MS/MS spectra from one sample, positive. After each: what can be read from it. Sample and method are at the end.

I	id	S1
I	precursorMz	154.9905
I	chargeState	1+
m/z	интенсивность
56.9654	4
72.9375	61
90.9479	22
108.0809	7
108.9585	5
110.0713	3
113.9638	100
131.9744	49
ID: Likely inorganic or metal-containing ion. RT 2.8 min.

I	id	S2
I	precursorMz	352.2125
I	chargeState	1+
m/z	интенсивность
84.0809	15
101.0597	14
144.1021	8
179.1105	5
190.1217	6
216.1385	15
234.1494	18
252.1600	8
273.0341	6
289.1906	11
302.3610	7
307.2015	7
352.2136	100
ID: Tentative composition C19H30NO5+. This scan alone may not settle the call. RT 2.8 min.
Assigned peaks: 84.0809 C5H10N+; 101.0597 C5H9O2+; 144.1021 C7H14NO2+; 216.1385 C14H18NO+ (C5H12O4 lost); 234.1494 C14H20NO2+ (C5H10O3 lost); 252.1600 C14H22NO3+ (C5H8O2 lost); 352.2136 C19H30NO5+ (precursor)

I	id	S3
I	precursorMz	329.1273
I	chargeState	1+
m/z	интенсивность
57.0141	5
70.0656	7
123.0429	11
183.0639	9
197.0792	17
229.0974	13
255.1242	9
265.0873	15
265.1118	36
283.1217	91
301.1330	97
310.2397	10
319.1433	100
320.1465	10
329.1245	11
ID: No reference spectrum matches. No confident formula. Losses from the precursor: CO to 301.1330, CH2O2 to 283.1217, CH2O2 + H2O to 265.1118. Fragments with one fitting formula: 70.0656 C4H8N+. RT 2.9 min.

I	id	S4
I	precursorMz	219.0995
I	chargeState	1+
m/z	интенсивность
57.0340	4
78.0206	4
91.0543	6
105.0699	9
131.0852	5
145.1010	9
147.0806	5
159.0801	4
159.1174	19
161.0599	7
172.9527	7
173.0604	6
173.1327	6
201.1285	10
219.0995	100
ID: Tentative composition C11H16NaO3+. RT 2.9 min.

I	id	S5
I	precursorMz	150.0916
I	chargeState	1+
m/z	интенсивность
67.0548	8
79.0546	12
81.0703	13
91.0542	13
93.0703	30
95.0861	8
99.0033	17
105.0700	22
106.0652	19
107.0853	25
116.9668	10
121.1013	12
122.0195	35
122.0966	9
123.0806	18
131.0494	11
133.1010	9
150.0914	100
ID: The ion is C9H12NO+. RT 2.9 min.
Assigned peaks: 67.0548 C5H7+ (C4H5NO lost); 79.0546 C6H7+ (C3H5NO lost); 81.0703 C6H9+ (C3H3NO lost); 91.0542 C7H7+ (C2H5NO lost); 93.0703 C7H9+ (C2H3NO lost); 95.0861 C7H11+ (C2HNO lost); 105.0700 C8H9+ (CH3NO lost); 106.0652 C7H8N+ (C2H4O lost); 107.0853 C8H11+ (HNCO lost); 122.0966 C8H12N+ (CO lost); 123.0806 C8H11O+ (HCN lost); 150.0914 C9H12NO+ (precursor)

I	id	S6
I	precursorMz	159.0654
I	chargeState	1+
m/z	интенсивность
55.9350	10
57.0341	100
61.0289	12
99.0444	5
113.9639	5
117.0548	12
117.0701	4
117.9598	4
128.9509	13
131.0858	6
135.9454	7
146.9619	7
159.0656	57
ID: Tentative composition C7H11O4+. May be an in-source fragment. RT 2.9 min.
Assigned peaks: 57.0341 C3H5O+ (C4H6O3 lost); 61.0289 C2H5O2+ (C5H6O2 lost); 99.0444 C5H7O2+ (C2H4O2 lost); 117.0548 C5H9O3+ (C2H2O lost); 159.0656 C7H11O4+ (precursor)

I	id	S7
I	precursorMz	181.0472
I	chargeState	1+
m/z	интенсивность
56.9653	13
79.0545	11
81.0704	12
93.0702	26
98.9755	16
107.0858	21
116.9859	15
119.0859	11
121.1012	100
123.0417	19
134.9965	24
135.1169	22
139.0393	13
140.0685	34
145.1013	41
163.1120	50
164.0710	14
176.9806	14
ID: The ion is C7H10NaO4+. May be an in-source fragment. Some main peaks are unassigned, so the spectrum may be mixed. RT 2.9 min.

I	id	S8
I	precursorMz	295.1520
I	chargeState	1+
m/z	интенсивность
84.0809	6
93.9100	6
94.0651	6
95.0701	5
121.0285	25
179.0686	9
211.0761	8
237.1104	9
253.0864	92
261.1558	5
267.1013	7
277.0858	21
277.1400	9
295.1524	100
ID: Tentative composition C14H24NaO5+. This scan alone may not settle the call. RT 2.9 min.

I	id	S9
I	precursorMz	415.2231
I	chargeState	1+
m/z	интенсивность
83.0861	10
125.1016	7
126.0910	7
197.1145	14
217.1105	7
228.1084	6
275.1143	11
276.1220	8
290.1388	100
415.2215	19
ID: Tentative composition C23H31N2O5+. This scan alone may not settle the call. RT 2.9 min.
Assigned peaks: 83.0861 C6H11+; 126.0910 C7H12NO+; 290.1388 C16H20NO4+ (C7H11NO lost); 415.2215 C23H31N2O5+ (precursor)

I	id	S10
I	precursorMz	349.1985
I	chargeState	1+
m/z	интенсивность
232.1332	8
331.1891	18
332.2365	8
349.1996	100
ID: Tentative composition C18H30NaO5+. This scan alone may not settle the call. RT 3.0 min.
Assigned peaks: 331.1891 C18H28NaO4+ (H2O lost); 349.1996 C18H30NaO5+ (precursor)

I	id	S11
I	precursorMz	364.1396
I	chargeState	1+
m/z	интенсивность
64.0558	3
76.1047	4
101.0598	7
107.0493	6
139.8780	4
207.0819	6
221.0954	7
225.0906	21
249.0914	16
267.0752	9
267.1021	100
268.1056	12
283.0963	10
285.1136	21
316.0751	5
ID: Likely formula C18H18O7 ([M+NH4]+, ion C18H22NO7+). This scan alone may not settle the call. RT 3.0 min.
Assigned peaks: 101.0598 C5H9O2+; 107.0493 C7H7O+; 221.0954 C16H13O+ (C2H9NO6 lost); 225.0906 C15H13O2+ (C3H9NO5 lost); 249.0914 C17H13O2+ (CH9NO5 lost); 267.1021 C17H15O3+ (CH7NO4 lost); 283.0963 C17H15O4+ (CH7NO3 lost); 285.1136 C17H17O4+ (CH5NO3 lost)
Possible structures for C18H18O7 [M+NH4]+ (probability): Inumakilactone B, C=CC1OC(=O)C=C2C3(C)C4OC4C(O)C4(C)C(=O)OC(C43)C3OC213 (10%); Icacenone, O=C1CC2C(CC3OC(=O)C4C3C23COC4(O)C(O)C3)c2occc21 (3%); O=C(O)CCCC1=C(CCCC(=O)O)C(=O)c2c(O)cccc2C1=O (3%); none of these (84%)

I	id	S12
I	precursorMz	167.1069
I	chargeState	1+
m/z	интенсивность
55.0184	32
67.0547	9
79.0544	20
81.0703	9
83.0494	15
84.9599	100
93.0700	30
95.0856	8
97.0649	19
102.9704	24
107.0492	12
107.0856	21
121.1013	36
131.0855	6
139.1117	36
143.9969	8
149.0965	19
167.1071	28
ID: The ion is C10H15O2+. RT 3.0 min.
Assigned peaks: 55.0184 C3H3O+ (C7H12O lost); 67.0547 C5H7+ (C5H8O2 lost); 79.0544 C6H7+ (C4H8O2 lost); 81.0703 C6H9+ (C4H6O2 lost); 83.0494 C5H7O+ (C5H8O lost); 93.0700 C7H9+ (C3H6O2 lost); 95.0856 C7H11+ (C3H4O2 lost); 97.0649 C6H9O+ (C4H6O lost); 107.0492 C7H7O+ (C3H8O lost); 107.0856 C8H11+ (C2H4O2 lost); 121.1013 C9H13+ (CH2O2 lost); 131.0855 C10H11+ (2 H2O lost); 139.1117 C9H15O+ (CO lost); 149.0965 C10H13O+ (H2O lost); 167.1071 C10H15O2+ (precursor)

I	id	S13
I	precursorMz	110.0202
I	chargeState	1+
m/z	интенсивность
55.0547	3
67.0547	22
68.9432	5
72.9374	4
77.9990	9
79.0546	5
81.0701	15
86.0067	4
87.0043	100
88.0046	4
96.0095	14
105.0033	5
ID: Likely magnesium adduct ion: MgC2H4N3O+. This scan alone may not settle the call. RT 3.0 min.

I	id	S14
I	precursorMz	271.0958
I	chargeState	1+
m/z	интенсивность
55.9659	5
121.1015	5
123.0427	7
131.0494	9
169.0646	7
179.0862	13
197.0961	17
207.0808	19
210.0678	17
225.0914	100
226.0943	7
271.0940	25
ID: Likely formula C16H14O4 ([M+H]+, ion C16H15O4+). RT 3.1 min.
Assigned peaks: 131.0494 C9H7O+ (C7H8O3 lost); 169.0646 C12H9O+ (C4H6O3 lost); 179.0862 C14H11+ (C2H4O4 lost); 197.0961 C14H13O+ (C2H2O3 lost); 207.0808 C15H11O+ (CH2O2 + H2O lost); 210.0678 C14H10O2+•; 225.0914 C15H13O2+ (CH2O2 lost); 271.0940 C16H15O4+ (precursor)
Possible structures for C16H14O4 [M+H]+ (probability): 2-(6-hydroxy-9H-xanthen-3-yl)propanoic acid, CC(C(=O)O)c1ccc2c(c1)Oc1cc(O)ccc1C2 (15%); O=C(O)Cc1cc(O)cc(C=Cc2ccc(O)cc2)c1 (8%); 2-[3-(3-hydroxybenzoyl)phenyl]propanoic acid, CC(C(=O)O)c1cccc(C(=O)c2cccc(O)c2)c1 (3%); none of these (74%)

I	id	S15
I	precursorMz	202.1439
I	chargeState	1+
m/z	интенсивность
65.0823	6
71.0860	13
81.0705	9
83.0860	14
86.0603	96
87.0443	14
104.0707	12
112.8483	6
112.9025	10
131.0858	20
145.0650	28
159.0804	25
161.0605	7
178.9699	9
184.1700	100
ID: Tentative composition C10H20NO3+. RT 3.1 min.
Assigned peaks: 71.0860 C5H11+ (C5H9NO3 lost); 81.0705 C6H9+ (C4H11NO3 lost); 83.0860 C6H11+ (C4H9NO3 lost); 86.0603 C4H8NO+ (C6H12O2 lost); 87.0443 C4H7O2+ (C6H13NO lost); 104.0707 C4H10NO2+ (C6H10O lost); 131.0858 C10H11+ (H9NO3 lost)

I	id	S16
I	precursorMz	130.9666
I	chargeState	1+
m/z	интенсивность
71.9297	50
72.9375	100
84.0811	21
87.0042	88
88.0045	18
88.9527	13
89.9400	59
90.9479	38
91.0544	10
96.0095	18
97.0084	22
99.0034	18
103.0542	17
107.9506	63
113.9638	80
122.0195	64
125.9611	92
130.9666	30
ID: Likely iron adduct ion: FeC2H5NO2+. RT 3.1 min.

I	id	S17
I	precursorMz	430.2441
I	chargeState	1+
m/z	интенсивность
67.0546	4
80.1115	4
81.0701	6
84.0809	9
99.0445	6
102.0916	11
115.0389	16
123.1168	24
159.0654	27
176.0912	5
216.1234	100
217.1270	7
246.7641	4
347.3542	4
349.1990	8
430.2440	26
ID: [M+H]+ of C21H35NO8, probably COC(=O)CCC(=O)OCCN1C(C)(C)CC(OC(=O)CCC(=O)OC)CC1(C)C. Class: Carboxylic acids and derivatives. RT 3.1 min.
Assigned peaks: 81.0701 C6H9+; 84.0809 C5H10N+ tetrahydropyridinium (piperidine type); 99.0445 C5H7O2+; 102.0916 C5H12NO+; 115.0389 C5H7O3+ (*C(=O)CCC(=O)OC); 123.1168 C9H15+; 159.0654 C7H11O4+ (*CCOC(=O)CCC(=O)OC); 176.0912 C7H14NO4+; 216.1234 C10H18NO4+; 430.2440 C21H36NO8+ (precursor)
Possible structures for C21H35NO8 [M+H]+ (probability): COC(=O)CCC(=O)OCCN1C(C)(C)CC(OC(=O)CCC(=O)OC)CC1(C)C (77%); none of these (23%)

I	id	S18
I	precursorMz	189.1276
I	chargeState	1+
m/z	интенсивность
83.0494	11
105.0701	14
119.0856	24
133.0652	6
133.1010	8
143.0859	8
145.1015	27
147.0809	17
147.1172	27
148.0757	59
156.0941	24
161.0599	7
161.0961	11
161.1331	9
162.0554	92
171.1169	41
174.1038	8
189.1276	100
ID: The ion is C13H17O+. RT 3.1 min.
Assigned peaks: 83.0494 C5H7O+ (C8H10 lost); 105.0701 C8H9+ (C5H8O lost); 119.0856 C9H11+ (C4H6O lost); 133.0652 C9H9O+ (C4H8 lost); 133.1010 C10H13+ (C3H4O lost); 143.0859 C11H11+ (C2H6O lost); 145.1015 C11H13+ (C2H4O lost); 147.0809 C10H11O+ (C3H6 lost); 147.1172 C11H15+ (C2H2O lost); 156.0941 C12H12+•; 161.0961 C11H13O+ (C2H4 lost); 161.1331 C12H17+ (CO lost); 171.1169 C13H15+ (H2O lost); 189.1276 C13H17O+ (precursor)

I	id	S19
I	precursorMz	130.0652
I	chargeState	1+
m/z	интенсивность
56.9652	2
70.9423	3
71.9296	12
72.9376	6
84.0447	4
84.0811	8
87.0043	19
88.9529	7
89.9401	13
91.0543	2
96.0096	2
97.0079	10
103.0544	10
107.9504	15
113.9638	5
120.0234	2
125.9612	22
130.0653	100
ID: Tentative composition C9H8N+. RT 3.1 min.

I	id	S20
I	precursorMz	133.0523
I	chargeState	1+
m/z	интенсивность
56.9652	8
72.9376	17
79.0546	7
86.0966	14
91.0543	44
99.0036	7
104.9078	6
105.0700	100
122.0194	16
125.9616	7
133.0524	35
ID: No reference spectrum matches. No confident formula. Fragments with one fitting formula: 91.0543 C7H7+, 79.0546 C6H7+. Commonly read as 91.0543 (benzyl or tropylium), though other structures fit. RT 3.1 min.

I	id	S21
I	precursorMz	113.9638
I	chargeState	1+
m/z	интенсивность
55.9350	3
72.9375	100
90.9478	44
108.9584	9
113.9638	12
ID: Likely iron adduct ion: FeC2H4NO+. RT 3.1 min.

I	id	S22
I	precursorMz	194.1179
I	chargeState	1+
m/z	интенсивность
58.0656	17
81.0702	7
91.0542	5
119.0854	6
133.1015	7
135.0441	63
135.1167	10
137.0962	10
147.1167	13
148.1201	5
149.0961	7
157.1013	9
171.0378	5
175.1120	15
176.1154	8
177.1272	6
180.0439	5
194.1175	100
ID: Likely formula C11H15NO2 ([M+H]+, ion C11H16NO2+). RT 3.1 min.
Assigned peaks: 58.0656 C3H8N+ (C8H8O2 lost); 81.0702 C6H9+ (C5H7NO2 lost); 91.0542 C7H7+ (C4H9NO2 lost); 119.0854 C9H11+ (C2H5NO2 lost); 133.1015 C10H13+ (CH3NO2 lost); 135.0441 C8H7O2+ (C3H9N lost); 135.1167 C10H15+ (CHNO2 lost); 137.0962 C9H13O+ (C2H3NO lost); 149.0961 C10H13O+ (CH3NO lost); 194.1175 C11H16NO2+ (precursor)
Possible structures for C11H15NO2 [M+H]+ (probability): 1,3-Benzodioxolylbutanamine, CCC(N)Cc1ccc2c(c1)OCO2 (6%); CNC(C)Cc1cccc(C(=O)O)c1 (in silico) (4%); 4-[(3R)-3-aminobutyl]benzoic acid, CC(N)CCc1ccc(C(=O)O)cc1 (3%); none of these (87%)

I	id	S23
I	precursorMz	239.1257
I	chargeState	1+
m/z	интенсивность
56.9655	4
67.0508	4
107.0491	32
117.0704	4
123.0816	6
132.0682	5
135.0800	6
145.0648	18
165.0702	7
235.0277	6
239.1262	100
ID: Tentative composition C11H20NaO4+. This scan alone may not settle the call. RT 3.2 min.

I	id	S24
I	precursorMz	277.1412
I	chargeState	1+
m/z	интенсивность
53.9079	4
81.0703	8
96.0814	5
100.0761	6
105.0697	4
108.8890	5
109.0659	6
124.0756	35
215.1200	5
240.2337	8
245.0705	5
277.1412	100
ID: Tentative composition C14H22NaO4+. Another ion of the same compound would help confirm this. RT 3.2 min.

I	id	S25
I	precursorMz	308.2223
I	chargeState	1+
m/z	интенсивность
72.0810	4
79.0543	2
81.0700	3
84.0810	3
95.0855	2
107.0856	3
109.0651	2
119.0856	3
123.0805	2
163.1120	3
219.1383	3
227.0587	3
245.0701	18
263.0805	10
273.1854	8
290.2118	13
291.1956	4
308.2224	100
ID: Tentative composition C18H30NO3+. RT 3.2 min.
Assigned peaks: 72.0810 C4H10N+; 79.0543 C6H7+; 81.0700 C6H9+; 84.0810 C5H10N+; 95.0855 C7H11+; 107.0856 C8H11+; 109.0651 C7H9O+ (C11H21NO2 lost); 119.0856 C9H11+ (C9H19NO3 lost); 123.0805 C8H11O+ (C10H19NO2 lost); 163.1120 C11H15O+ (C7H15NO2 lost); 219.1383 C14H19O2+ (C4H11NO lost); 273.1854 C18H25O2+ (H2O + NH3 lost); 290.2118 C18H28NO2+ (H2O lost); 291.1956 C18H27O3+ (NH3 lost); 308.2224 C18H30NO3+ (precursor)

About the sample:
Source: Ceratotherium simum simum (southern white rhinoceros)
MS platform: Q Exactive
Extract: methanol-water (1:1)
Latitude and longitude as deposited: 32.88 N, 117.23 W
Sex: female
Setting: zoo
Health: healthy
Material: feces
Method: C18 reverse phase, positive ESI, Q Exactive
Title: SD Zoo - Rhino fecal samples 2019
Tags: Rhino, fecal
MassIVE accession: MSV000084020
